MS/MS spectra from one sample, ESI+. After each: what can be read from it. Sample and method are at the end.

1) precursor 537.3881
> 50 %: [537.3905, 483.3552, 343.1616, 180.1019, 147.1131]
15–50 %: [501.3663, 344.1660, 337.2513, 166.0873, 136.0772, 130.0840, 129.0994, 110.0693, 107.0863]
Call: Ion formula probably C30H53N2O6+. Eluted at 341 s.

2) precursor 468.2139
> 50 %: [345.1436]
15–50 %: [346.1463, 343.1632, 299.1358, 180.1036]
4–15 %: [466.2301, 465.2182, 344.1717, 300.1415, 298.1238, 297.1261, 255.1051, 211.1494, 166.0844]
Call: No annotation. Eluted at 337 s.

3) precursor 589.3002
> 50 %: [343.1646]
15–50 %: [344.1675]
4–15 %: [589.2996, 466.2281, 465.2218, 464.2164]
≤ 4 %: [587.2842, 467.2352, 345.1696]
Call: [M+H]+ of C33H40N4O6; best candidate, uncertain: C=CC1=C(C)C(CC2=NC(=Cc3[nH]c(CC4NC(=O)C(C)=C4CC)c(C)c3CCC(=O)O)C(CCC(=O)O)=C2C)NC1=O. Class: Tetrapyrroles and derivatives. (p = 0.59). Eluted at 331 s.
Possible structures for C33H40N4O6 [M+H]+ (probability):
C=CC1=C(C)C(CC2=NC(=Cc3[nH]c(CC4NC(=O)C(C)=C4CC)c(C)c3CCC(=O)O)C(CCC(=O)O)=C2C)NC1=O 0.59
other 0.41
Assigned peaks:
343.1646: C19H23N2O4+
464.2164: C26H30N3O5+
589.2996: C33H41N4O6+ precursor

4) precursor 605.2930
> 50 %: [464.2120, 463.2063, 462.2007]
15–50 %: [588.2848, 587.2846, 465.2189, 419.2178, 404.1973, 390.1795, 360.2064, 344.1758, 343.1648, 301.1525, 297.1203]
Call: Ion formula probably C33H41N4O7+. A better scan would help confirm this. (p = 0.63). Eluted at 327 s.
Assigned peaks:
297.1203: C14H19NO6+•
301.1525: C17H21N2O3+
343.1648: C19H23N2O4+
360.2064: C23H26N3O+
390.1795: C23H24N3O3+
419.2178: C22H31N2O6+
462.2007: C26H28N3O5+
463.2063: C26H29N3O5+•
587.2846: C33H39N4O6+ (H2O lost)

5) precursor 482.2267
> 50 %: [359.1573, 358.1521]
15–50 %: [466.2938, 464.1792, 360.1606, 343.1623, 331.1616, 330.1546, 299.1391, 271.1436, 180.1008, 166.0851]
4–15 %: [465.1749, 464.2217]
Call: C26H32N3O6+; most likely C26H31N3O6 as [M+H]+. No structure assigned. Class: Tetrapyrroles and derivatives. (p = 0.74). Eluted at 349 s.
Assigned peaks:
166.0851: C9H12NO2+
180.1008: C10H14NO2+
271.1436: C16H19N2O2+
299.1391: C17H19N2O3+
330.1546: C18H22N2O4+•
343.1623: C19H23N2O4+
358.1521: C19H22N2O5+•
359.1573: C19H23N2O5+

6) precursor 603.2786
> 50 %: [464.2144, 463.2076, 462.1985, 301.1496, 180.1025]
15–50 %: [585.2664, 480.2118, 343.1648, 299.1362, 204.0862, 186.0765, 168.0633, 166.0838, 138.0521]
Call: C33H39N4O7+; most likely C33H38N4O7 as [M+H]+. No structure assigned. Class: Tetrapyrroles and derivatives. A better scan would help confirm this. (p = 0.87). Eluted at 332 s.
Assigned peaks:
168.0633: C6H8N4O2+•
186.0765: C8H12NO4+
204.0862: C8H14NO5+
299.1362: C14H21NO6+•
301.1496: C12H21N4O5+
343.1648: C19H23N2O4+
462.1985: C26H28N3O5+
464.2144: C26H30N3O5+
480.2118: C26H30N3O6+
585.2664: C33H37N4O6+ (H2O lost)

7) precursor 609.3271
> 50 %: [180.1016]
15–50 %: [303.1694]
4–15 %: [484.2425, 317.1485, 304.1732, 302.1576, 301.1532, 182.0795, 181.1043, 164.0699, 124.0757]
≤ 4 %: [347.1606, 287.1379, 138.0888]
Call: C33H45N4O7+; most likely C33H44N4O7 as [M+H]+. No structure assigned. Class: Tetrapyrroles and derivatives. (p = 0.86). Eluted at 356 s.
Possible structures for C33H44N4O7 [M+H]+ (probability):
CCC1=C(C)C(Cc2[nH]c(Cc3[nH]c(CC4NC(=O)C(C)=C4CCO)c(C)c3CCC(=O)O)c(CCC(=O)O)c2C)NC1=O 0.30
CC=C1C(=O)NC(Cc2[nH]c(Cc3[nH]c(=CC4NC(=O)C(C)C4CC)c(=CO)c3CCC(=O)O)c(CCC(=O)O)c2C)C1C 0.04
CCC1C(=O)NC(Cc2[nH]c(Cc3[nH]c(C=C4NC(=O)C(C)C4CC)c(C)c3CCC(=O)O)c(CCC(=O)O)c2C)C1=CO 0.04
other 0.62
Assigned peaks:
124.0757: C7H10NO+
164.0699: C9H10NO2+
180.1016: C10H14NO2+
301.1532: C17H21N2O3+
303.1694: C17H23N2O3+
317.1485: C17H21N2O4+
484.2425: C26H34N3O6+

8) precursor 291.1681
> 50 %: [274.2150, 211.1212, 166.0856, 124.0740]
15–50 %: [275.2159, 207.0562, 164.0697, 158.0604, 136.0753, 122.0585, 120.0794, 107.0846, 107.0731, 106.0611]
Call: Fragments with one fitting formula: 136.0753 C8H10NO+, 107.0846 C8H11+. Often a marker: 136.0753 (tyrosine immonium); isomers are possible. Eluted at 328 s.

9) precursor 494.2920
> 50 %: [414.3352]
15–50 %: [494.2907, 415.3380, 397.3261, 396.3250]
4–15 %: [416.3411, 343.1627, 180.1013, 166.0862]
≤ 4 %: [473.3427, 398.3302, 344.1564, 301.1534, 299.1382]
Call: C27H44NO5S+; most likely C27H43NO5S as [M+H]+. No structure assigned. (p = 0.79). Eluted at 332 s.
Assigned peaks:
166.0862: C9H12NO2+
180.1013: C10H14NO2+
396.3250: C27H42NO+ (H2O4S lost)
414.3352: C27H44NO2+ (SO3 lost)
494.2907: C27H44NO5S+ precursor

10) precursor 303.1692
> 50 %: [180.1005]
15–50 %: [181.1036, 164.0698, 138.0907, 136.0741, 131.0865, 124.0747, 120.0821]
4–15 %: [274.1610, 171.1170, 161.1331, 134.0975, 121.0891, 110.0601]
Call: C17H23N2O3+; most likely C17H22N2O3 as [M+H]+. No structure assigned. A better scan would help confirm this. (p = 0.71). Eluted at 352 s.
Assigned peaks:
110.0601: C6H8NO+
121.0891: C8H11N+•
124.0747: C7H10NO+
138.0907: C8H12NO+
164.0698: C9H10NO2+
171.1170: C13H15+
180.1005: C10H14NO2+

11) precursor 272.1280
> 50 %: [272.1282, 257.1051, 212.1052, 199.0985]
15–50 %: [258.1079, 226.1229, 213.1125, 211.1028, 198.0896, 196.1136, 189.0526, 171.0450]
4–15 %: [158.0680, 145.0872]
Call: The ion is C16H18NO3+. A better scan would help confirm this. Eluted at 352 s.

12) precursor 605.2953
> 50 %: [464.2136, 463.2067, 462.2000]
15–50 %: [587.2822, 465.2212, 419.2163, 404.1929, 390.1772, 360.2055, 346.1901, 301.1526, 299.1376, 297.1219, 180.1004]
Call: C33H41N4O7+; most likely C33H40N4O7 as [M+H]+. No structure assigned. Class: Tetrapyrroles and derivatives. (p = 0.84). Eluted at 348 s.
Assigned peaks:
180.1004: C10H14NO2+
297.1219: C17H17N2O3+
299.1376: C17H19N2O3+
301.1526: C17H21N2O3+
346.1901: C22H24N3O+
360.2055: C23H26N3O+
390.1772: C20H26N2O6+•
404.1929: C21H28N2O6+•
419.2163: C22H31N2O6+
462.2000: C26H28N3O5+
463.2067: C26H29N3O5+•
587.2822: C33H39N4O6+ (H2O lost)

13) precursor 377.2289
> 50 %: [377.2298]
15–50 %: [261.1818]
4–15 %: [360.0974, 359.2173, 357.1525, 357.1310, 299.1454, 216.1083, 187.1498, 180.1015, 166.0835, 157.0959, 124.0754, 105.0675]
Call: Precursor loses H2O to 359.2173. Fragments with one fitting formula: 124.0754 C7H10NO+. Eluted at 352 s.

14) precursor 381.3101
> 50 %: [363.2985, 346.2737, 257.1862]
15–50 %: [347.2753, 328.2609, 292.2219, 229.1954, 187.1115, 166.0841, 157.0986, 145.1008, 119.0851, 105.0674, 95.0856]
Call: Ion formula probably C22H41N2O3+. Eluted at 344 s.

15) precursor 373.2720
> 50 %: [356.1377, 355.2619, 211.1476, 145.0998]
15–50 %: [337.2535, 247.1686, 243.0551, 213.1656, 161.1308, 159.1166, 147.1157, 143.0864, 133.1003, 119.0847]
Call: C24H37O3+; most likely C24H36O3 as [M+H]+. No structure assigned. Eluted at 334 s.

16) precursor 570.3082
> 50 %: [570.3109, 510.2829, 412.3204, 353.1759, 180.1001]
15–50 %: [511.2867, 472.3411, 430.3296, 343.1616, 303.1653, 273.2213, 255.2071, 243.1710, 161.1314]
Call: C29H48NO8S+; most likely C29H47NO8S as [M+H]+. No structure assigned. Class: Steroids and steroid derivatives. (p = 0.84). Eluted at 331 s.
Assigned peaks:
161.1314: C12H17+
273.2213: C19H29O+
343.1616: C16H25NO7+•
353.1759: C19H29O4S+
412.3204: C27H42NO2+
430.3296: C27H44NO3+
472.3411: C29H46NO4+ (H2O4S lost)
570.3109: C29H48NO8S+ precursor

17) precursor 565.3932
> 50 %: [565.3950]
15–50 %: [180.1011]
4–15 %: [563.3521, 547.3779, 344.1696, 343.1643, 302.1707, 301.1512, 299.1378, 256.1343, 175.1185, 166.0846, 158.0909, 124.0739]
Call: [M+H]+ of C30H52N4O6; a weak lead is Arg-CA, CC(CCC(=O)NC(CCCNC(=N)N)C(=O)O)C1CCC2C3C(O)CC4CC(O)CCC4(C)C3CC(O)C12C or something close to it. A better scan would help confirm this. (p = 0.68). Eluted at 345 s.
Assigned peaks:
124.0739: C5H8N4+•
158.0909: C6H12N3O2+
166.0846: C7H10N4O+•
175.1185: C6H15N4O2+
180.1011: C10H14NO2+
299.1378: C17H19N2O3+
302.1707: C13H24N3O5+
344.1696: C14H24N4O6+•
565.3950: C30H53N4O6+ precursor

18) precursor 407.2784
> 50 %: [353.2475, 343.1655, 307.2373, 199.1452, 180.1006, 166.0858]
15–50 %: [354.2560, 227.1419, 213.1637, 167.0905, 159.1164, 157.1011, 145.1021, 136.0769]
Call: The ion is C24H39O5+. Some main peaks are unassigned, so the spectrum may be mixed. Eluted at 348 s.

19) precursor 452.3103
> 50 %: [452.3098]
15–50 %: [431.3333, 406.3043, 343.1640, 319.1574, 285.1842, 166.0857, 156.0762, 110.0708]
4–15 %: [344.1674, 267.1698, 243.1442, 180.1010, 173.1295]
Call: Ion formula probably C24H42N3O5+. Eluted at 347 s.

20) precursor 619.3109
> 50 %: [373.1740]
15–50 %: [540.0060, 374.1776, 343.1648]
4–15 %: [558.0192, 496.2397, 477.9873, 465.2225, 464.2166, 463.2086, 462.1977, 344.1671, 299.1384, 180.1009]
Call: C34H43N4O7+; most likely C34H42N4O7 as [M+H]+. No structure assigned. Class: Tetrapyrroles and derivatives. (p = 0.89). Eluted at 322 s.
Assigned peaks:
180.1009: C10H14NO2+
299.1384: C17H19N2O3+
343.1648: C19H23N2O4+
373.1740: C20H25N2O5+
464.2166: C26H30N3O5+
465.2225: C26H31N3O5+•

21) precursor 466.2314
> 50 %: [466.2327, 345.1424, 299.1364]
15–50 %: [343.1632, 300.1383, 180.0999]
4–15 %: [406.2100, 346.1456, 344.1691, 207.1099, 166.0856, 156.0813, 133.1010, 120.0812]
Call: Precursor loses C2H4O2 to 406.2100. Fragments with one fitting formula: 133.1010 C10H13+, 120.0812 C8H10N+. Eluted at 334 s.

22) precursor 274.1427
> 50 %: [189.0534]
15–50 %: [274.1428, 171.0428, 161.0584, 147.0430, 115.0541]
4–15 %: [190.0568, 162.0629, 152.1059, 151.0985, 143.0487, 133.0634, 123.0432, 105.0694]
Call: [M+H]+ of C16H19NO3; best candidate, uncertain: O=C(C=CC=Cc1ccc(O)c(O)c1)N1CCCCC1. (p = 0.65). Eluted at 336 s.
Possible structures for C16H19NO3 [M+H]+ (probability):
O=C(C=CC=Cc1ccc(O)c(O)c1)N1CCCCC1 0.65
O=C(C=CC=Cc1cccc(O)c1O)N1CCCCC1 (in silico) 0.03
other 0.32
Assigned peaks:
105.0694: C8H9+
115.0541: C9H7+
123.0432: C7H7O2+
133.0634: C9H9O+
143.0487: C10H7O+
147.0430: C9H7O2+
151.0985: C9H13NO+•
152.1059: C9H14NO+
161.0584: C10H9O2+
171.0428: C11H7O2+
189.0534: C11H9O3+ (C5H11N lost)
274.1428: C16H20NO3+ precursor

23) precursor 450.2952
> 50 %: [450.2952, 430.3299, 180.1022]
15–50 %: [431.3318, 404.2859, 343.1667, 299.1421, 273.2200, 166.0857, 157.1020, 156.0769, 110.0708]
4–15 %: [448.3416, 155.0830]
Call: Ion formula probably C24H40N3O5+. Eluted at 333 s.

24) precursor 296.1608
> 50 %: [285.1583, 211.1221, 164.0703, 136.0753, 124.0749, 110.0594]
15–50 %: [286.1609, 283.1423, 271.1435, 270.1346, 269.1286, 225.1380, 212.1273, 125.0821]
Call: Fragments with one fitting formula: 136.0753 C8H10NO+. Often a marker: 136.0753 (tyrosine immonium); isomers are possible. Eluted at 323 s.

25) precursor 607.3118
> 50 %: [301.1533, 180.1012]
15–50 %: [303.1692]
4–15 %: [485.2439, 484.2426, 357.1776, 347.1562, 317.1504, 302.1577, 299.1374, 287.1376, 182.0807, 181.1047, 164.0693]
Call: C33H43N4O7+; most likely C33H42N4O7 as [M+H]+. No structure assigned. Class: Tetrapyrroles and derivatives. (p = 0.81). Eluted at 352 s.
Assigned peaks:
164.0693: C9H10NO2+
180.1012: C10H14NO2+
182.0807: C9H12NO3+
287.1376: C16H19N2O3+
299.1374: C17H19N2O3+
301.1533: C17H21N2O3+
303.1692: C17H23N2O3+
347.1562: C13H23N4O7+
484.2426: C26H34N3O6+
485.2439: C30H33N2O4+

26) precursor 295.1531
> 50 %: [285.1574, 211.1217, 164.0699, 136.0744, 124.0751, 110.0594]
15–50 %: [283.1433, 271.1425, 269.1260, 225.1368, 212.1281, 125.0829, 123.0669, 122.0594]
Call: Unknown. Eluted at 328 s.

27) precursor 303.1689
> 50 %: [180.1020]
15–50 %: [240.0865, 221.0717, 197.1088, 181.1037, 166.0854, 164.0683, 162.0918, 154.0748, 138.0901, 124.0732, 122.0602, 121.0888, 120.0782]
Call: Ion formula probably C17H23N2O3+. A better scan would help confirm this. Some main peaks are unassigned, so the spectrum may be mixed. Eluted at 322 s.

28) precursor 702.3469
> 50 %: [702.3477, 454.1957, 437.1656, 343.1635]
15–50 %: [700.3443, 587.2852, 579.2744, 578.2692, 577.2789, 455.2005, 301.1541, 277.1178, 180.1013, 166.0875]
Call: Formula candidates: C41H47F3N3O4+ (96% of fragment height). Top candidate: [M+H]+ of C41H46F3N3O4. Assuming C41H47F3N3O4+: fragment formulas: 578.2692 C37H37FNO4+, 577.2789 C38H36F3N2+, 343.1635 C19H23N2O4+, 180.1013 C10H14NO2+, 166.0875 C6H13FNO3+. Eluted at 349 s.

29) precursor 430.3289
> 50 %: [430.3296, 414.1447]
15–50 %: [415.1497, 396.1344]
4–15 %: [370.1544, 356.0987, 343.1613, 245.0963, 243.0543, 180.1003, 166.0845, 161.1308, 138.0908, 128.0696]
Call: Ion formula probably C27H44NO3+. A better scan would help confirm this. Some main peaks are unassigned, so the spectrum may be mixed. Eluted at 325 s.

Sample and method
Listed for the study as a whole: Homo sapiens, Rattus norvegicus
MS platform: maXis
Preparation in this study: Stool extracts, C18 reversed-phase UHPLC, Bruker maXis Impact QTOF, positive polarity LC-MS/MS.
Material: stool
Method: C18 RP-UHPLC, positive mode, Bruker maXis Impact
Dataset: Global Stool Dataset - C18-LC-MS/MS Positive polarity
